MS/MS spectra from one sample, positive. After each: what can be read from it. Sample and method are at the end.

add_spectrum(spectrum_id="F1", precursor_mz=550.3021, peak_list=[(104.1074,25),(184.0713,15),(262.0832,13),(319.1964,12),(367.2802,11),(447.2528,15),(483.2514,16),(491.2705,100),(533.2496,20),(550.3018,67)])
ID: Small ions: 104.1074 C5H14NO+. Formula: undetermined. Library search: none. Elutes at 1.3 min.

add_spectrum(spectrum_id="F2", precursor_mz=535.3965, peak_list=[(255.1576,1),(307.1087,1),(339.2495,28,"C18H36NaO4+"),(363.1741,2),(419.2323,1),(475.2970,4),(476.2489,2),(517.3861,2,"C30H54NaO5+ loss of H2O"),(533.6711,1),(535.3968,100,"C30H56NaO6+ (precursor)")])
ID: Best ion formula, uncertain: C30H56NaO6+. This ion alone may not settle the call. Elutes at 1.2 min.

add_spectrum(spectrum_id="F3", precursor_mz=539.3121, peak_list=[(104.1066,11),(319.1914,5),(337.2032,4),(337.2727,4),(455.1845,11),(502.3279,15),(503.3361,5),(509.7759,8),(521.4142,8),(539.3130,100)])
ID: Mass differences fit HCl to 503.3361. Small ions: 104.1066 C5H14NO+. Formula: undetermined. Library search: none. Elutes at 1.3 min.

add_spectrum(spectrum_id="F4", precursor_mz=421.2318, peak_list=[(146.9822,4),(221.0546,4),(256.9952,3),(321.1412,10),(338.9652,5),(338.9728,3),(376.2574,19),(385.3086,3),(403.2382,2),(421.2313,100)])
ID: Best ion formula, uncertain: C18H39NaO7P+. This scan alone may not settle the call. Elutes at 1.2 min.

add_spectrum(spectrum_id="F5", precursor_mz=548.3331, peak_list=[(125.0012,3),(184.0726,62,"C5H15NO4P+"),(186.0808,1),(385.2719,1),(445.2260,2),(485.2574,2),(487.2162,4),(505.2310,10),(548.3326,100,"C27H51NO8P+ (precursor)")])
ID: Best ion formula, uncertain: C27H51NO8P+. Elutes at 1.3 min.

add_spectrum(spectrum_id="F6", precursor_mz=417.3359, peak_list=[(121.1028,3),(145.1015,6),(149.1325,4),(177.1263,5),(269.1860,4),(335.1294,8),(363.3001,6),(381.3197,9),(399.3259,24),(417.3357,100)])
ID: Ion formula C27H45O3+; adduct and structure open. Elutes at 1.2 min.

add_spectrum(spectrum_id="F7", precursor_mz=530.3217, peak_list=[(104.1076,5,"C5H14NO+"),(146.9816,5,"C2H5NaO4P+"),(325.2723,4),(389.2683,29),(459.2485,5,"C21H41NaO7P+ loss of C4H9N"),(471.2477,41,"C22H41NaO7P+ loss of C3H9N"),(483.2497,7),(518.3191,16),(519.3218,4),(530.3209,100,"C25H50NNaO7P+ (precursor)")])
ID: Best ion formula, uncertain: C25H50NNaO7P+. Likely class: Glycerophospholipids. Elutes at 1.5 min.

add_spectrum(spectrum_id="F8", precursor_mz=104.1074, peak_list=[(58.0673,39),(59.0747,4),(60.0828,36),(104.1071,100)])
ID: Ion formula C5H14NO+; adduct and structure open. This scan alone may not settle the call. Elutes at 1.3 min.

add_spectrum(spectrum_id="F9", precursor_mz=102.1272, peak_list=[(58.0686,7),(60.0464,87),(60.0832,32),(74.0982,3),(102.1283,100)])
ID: Best ion formula, uncertain: C6H16N+. Elutes at 1.5 min.

add_spectrum(spectrum_id="F10", precursor_mz=469.3869, peak_list=[(191.1431,5,"C13H19O+"),(291.2307,22),(349.3477,8,"C24H45O+"),(367.3577,16,"C24H47O2+"),(391.3569,9,"C26H47O2+ loss of C2H6O3"),(397.3466,12,"C28H45O+ loss of H8O4"),(415.3567,80,"C28H47O2+ loss of 3 H2O"),(433.3679,96,"C28H49O3+ loss of 2 H2O"),(451.3810,15),(469.3891,100,"C28H53O5+ (precursor)")])
ID: Ion C28H53O5+, likely [M+H]+ of C28H52O5; structure open. Elutes at 1.6 min.

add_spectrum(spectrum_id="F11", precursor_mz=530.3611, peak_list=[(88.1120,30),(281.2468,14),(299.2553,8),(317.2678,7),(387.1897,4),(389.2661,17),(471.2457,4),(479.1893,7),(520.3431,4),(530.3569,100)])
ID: Small ions: 88.1120 C5H14N+. Formula: undetermined. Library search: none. Elutes at 1.3 min.

add_spectrum(spectrum_id="F12", precursor_mz=451.3752, peak_list=[(85.0291,5,"C4H5O2+"),(95.0854,5,"C7H11+"),(271.1555,9),(391.3176,5,"C25H43O3+ loss of C3H8O"),(397.3450,15,"C28H45O+ loss of 3 H2O"),(405.3712,13,"C27H49O2+ loss of CH2O2"),(415.3560,100,"C28H47O2+ loss of 2 H2O"),(419.2857,6),(433.3289,6),(433.3663,96,"C28H49O3+ loss of H2O")])
ID: Best ion formula, uncertain: C28H51O4+. This ion alone may not settle the call. Elutes at 1.5 min.

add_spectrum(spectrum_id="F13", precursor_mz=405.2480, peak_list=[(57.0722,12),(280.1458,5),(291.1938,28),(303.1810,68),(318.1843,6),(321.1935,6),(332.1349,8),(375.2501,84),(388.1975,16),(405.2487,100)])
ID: Ion C21H33N4O4+, likely [M+H]+ of C21H32N4O4; structure open. Elutes at 1.3 min.

add_spectrum(spectrum_id="F14", precursor_mz=542.3217, peak_list=[(104.1077,13,"C5H14NO+"),(146.9814,8,"C2H5NaO4P+"),(337.2738,7,"C21H37O3+"),(439.2216,2),(483.2483,100,"C23H41NaO7P+ loss of C3H9N"),(542.3214,99,"C26H50NNaO7P+ (precursor)")])
ID: Ion C26H50NNaO7P+, likely [M+Na]+ of C26H50NO7P; structure open. Likely class: Glycerophospholipids. Elutes at 1.4 min.

add_spectrum(spectrum_id="F15", precursor_mz=272.2587, peak_list=[(81.0699,4,"C6H9+"),(87.0439,11,"C4H7O2+"),(102.0906,1),(175.1058,3),(187.1395,2),(212.2367,55,"C14H30N+ loss of C2H4O2"),(230.2421,4),(255.1673,5),(255.2286,7),(272.2575,100,"C16H34NO2+ (precursor)")])
ID: Best ion formula, uncertain: C16H34NO2+. The call may need more than this one scan. Elutes at 1.3 min.

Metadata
Species: Homo sapiens
Preparation in this study: Serum lipid extraction.
Method: LC-QTOF positive mode
Material: serum
Clinical group: benign multiple sclerosis
Project: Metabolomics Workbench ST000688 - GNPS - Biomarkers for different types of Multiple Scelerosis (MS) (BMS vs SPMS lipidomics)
